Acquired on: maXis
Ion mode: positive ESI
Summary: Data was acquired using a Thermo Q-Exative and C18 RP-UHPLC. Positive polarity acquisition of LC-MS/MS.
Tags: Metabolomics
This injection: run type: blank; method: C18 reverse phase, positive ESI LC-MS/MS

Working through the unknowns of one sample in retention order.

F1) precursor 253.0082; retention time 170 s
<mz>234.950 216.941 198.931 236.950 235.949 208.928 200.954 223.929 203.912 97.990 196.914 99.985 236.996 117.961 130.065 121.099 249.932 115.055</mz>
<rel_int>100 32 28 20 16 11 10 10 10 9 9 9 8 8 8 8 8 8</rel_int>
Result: Unassigned.

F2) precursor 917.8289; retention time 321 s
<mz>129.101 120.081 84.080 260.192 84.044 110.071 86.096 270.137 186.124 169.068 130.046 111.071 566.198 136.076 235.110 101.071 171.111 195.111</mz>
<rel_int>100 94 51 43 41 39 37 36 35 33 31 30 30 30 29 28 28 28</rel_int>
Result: Fragments with one fitting formula: 120.081 C8H10N+, 101.071 C4H9N2O+, 86.096 C5H12N+, 84.080 C5H10N+, 84.044 C4H6NO+.

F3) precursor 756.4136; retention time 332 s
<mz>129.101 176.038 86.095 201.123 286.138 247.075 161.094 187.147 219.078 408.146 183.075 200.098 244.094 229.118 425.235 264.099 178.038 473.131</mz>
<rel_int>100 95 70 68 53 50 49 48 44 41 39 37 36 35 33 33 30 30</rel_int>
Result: Not annotated.

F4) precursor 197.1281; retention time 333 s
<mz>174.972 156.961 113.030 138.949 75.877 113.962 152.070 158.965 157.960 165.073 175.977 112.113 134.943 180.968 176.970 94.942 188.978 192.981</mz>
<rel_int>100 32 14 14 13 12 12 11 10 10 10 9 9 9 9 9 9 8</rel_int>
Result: Tentative composition C10H17N2O2+. This spectrum alone may not be enough to confirm it. Some main peaks are unassigned, so the spectrum may be mixed.

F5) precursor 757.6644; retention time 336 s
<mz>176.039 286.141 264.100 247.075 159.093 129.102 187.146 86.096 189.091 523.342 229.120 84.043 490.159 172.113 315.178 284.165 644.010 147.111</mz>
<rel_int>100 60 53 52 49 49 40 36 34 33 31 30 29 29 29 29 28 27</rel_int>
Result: Fragments with one fitting formula: 86.096 C5H12N+.

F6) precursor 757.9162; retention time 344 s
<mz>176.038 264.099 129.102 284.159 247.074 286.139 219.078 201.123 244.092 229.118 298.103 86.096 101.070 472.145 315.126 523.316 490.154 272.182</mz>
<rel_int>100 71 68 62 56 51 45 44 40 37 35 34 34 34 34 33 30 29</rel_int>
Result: Fragments with one fitting formula: 101.070 C4H9N2O+, 86.096 C5H12N+.

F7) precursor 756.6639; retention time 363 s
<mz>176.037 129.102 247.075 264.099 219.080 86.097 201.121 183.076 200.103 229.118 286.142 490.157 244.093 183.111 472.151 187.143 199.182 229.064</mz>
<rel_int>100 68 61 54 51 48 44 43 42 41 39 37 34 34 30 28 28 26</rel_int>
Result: Fragments with one fitting formula: 86.097 C5H12N+.

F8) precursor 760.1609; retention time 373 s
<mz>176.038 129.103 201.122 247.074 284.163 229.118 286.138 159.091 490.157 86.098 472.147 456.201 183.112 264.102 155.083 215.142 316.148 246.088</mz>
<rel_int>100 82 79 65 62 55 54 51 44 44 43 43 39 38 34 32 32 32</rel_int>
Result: Fragments with one fitting formula: 129.103 C6H13N2O+, 86.098 C5H12N+.
